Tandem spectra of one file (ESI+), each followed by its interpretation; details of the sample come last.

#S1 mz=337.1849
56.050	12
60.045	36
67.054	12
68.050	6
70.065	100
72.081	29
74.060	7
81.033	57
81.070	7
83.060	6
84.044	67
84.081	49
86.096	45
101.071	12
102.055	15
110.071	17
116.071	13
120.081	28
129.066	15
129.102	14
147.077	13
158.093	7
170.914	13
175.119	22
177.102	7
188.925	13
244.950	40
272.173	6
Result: Low-mass fragments fit 147.077 C5H11N2O3+, 129.102 C6H13N2O+, 129.066 C5H9N2O2+, 120.081 C8H10N+, 116.071 C5H10NO2+, 110.071 C5H8N3+, 102.055 C4H8NO2+, 101.071 C4H9N2O+, 86.096 C5H12N+, 84.081 C5H10N+, 84.044 C4H6NO+, 83.060 C4H7N2+, 81.070 C6H9+, 81.033 C5H5O+, 74.060 C3H8NO+, 72.081 C4H10N+, 70.065 C4H8N+, 68.050 C4H6N+, 67.054 C5H7+, 60.045 C2H6NO+, 56.050 C3H6N+. Often a marker: 120.081 (phenylalanine immonium), 110.071 (histidine immonium), 86.096 (leucine or isoleucine immonium); isomers are possible. No confident formula. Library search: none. Retention 0.9 min.

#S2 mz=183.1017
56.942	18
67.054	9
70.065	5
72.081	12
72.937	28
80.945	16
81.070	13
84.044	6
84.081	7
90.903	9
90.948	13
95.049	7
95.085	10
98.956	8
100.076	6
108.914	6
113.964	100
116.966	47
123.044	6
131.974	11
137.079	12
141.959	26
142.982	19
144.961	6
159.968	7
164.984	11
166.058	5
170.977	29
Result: Best ion formula, uncertain: C10H15O3+. This scan alone may not settle the call. Some main peaks are unassigned, so the spectrum may be mixed. Retention 1.1 min.

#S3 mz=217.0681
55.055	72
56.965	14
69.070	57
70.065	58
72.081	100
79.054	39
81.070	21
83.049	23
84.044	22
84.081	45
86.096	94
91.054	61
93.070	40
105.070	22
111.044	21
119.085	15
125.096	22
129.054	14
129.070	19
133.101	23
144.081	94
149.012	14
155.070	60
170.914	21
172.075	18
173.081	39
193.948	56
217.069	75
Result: Low-mass fragments fit 144.081 C10H10N+, 129.070 C10H9+, 119.085 C9H11+, 105.070 C8H9+, 93.070 C7H9+, 91.054 C7H7+, 84.044 C4H6NO+, 79.054 C6H7+, 70.065 C4H8N+, 55.055 C4H7+. Often a marker: 91.054 (benzyl or tropylium), 84.044 (glutamate or glutamine fragment), 70.065 (proline immonium); isomers are possible. No confident formula. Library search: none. Retention 2.3 min.

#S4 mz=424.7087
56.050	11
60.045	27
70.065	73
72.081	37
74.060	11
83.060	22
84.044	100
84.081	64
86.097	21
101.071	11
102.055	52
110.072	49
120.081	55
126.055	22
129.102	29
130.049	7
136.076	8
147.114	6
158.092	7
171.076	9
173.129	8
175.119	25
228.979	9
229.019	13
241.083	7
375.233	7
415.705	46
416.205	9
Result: Low-mass fragments fit 171.076 C7H11N2O3+, 136.076 C8H10NO+, 130.049 C5H8NO3+, 129.102 C6H13N2O+, 126.055 C6H8NO2+, 120.081 C8H10N+, 110.072 C5H8N3+, 102.055 C4H8NO2+, 101.071 C4H9N2O+, 86.097 C5H12N+, 84.081 C5H10N+, 84.044 C4H6NO+, 83.060 C4H7N2+, 74.060 C3H8NO+, 72.081 C4H10N+, 70.065 C4H8N+, 60.045 C2H6NO+, 56.050 C3H6N+. Often a marker: 120.081 (phenylalanine immonium), 110.072 (histidine immonium), 86.097 (leucine or isoleucine immonium); isomers are possible. No confident formula. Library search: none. Retention 0.9 min.

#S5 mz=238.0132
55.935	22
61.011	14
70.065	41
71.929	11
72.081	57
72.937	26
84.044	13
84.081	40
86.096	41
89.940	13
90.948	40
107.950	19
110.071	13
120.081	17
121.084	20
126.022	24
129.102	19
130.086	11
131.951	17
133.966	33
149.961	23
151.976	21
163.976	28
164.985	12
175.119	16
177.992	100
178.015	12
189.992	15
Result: Likely inorganic or metal-containing ion. Estimated probability 0.80. Retention 0.9 min.

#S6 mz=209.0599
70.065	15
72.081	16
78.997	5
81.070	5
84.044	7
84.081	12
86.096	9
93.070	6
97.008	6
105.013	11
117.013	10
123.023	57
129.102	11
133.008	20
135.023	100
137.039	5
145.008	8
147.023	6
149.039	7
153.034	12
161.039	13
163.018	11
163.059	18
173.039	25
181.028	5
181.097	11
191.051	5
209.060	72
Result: Mass differences fit 2 H2O to 173.039, C2H6O to 163.018, SO3 to 129.102. Low-mass fragments fit 129.102 C6H13N2O+, 86.096 C5H12N+, 84.081 C5H10N+, 84.044 C4H6NO+, 72.081 C4H10N+, 70.065 C4H8N+. No confident formula. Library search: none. Retention 2.3 min.

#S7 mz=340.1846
56.050	8	C3H6N+
60.045	12	C2H6NO+
67.054	4	C5H7+
70.065	15	C4H8N+
72.081	7	C4H10N+
74.060	10	C3H8NO+
84.044	19	C4H6NO+
84.081	100	C5H10N+
86.096	20	C5H12N+
102.055	10	C4H8NO2+
110.071	20	C5H8N3+
120.081	9	C8H10N+
129.102	25	C6H13N2O+
130.086	7	C6H12NO2+
136.076	13	C8H10NO+
159.077	5	C6H11N2O3+
166.086	6	C9H12NO2+
175.071	4	C6H11N2O4+
228.023	7
Result: Best ion formula, uncertain: C14H27N3NaO5+. This ion alone may not settle the call. Estimated probability 0.58. Retention 1.0 min.

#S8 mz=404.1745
58.065	24	C3H8N+
70.065	16	C4H8N+
72.081	12	C4H10N+
84.044	13	C4H6NO+
84.081	100	C5H10N+
86.096	26	C5H12N+
95.060	8	C5H7N2+
127.032	25	C5H7N2S+
129.102	56	C6H13N2O+
130.065	12	C9H8N+
130.086	19	C6H12NO2+
146.060	10	C9H8NO+
147.113	12	C6H15N2O2+
157.076	8	C10H9N2+
158.060	16	C10H8NO+
172.090	11	C7H14N3S+
173.128	9	C8H17N2O2+
175.086	32	C10H11N2O+
185.098	10
190.032	7	C10H8NOS+
204.134	9	C8H18N3O3+
251.105	18
284.085	23	C15H14N3OS+
301.111	10	C15H17N4OS+
317.106	9	C15H17N4O2S+ (loss of C4H9NO)
360.185	74	C18H26N5OS+ (loss of CO2)
386.242	9
404.175	24	C19H26N5O3S+ (precursor)
Result: Best ion formula, uncertain: C19H26N5O3S+. Estimated probability 0.52. Retention 0.4 min.

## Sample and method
Species: Mus musculus
Instrument: Q Exactive
Sample metadata: method: reverse phase C8, positive ESI, Q Exactive Plus, ddMS2; material: large intestine tissue; treatment: uninfected control; time: 89 days post infection; setting: 7.5 cm from anus; health: healthy
Study: Mice GIMap Large-Intestine Positive
Repository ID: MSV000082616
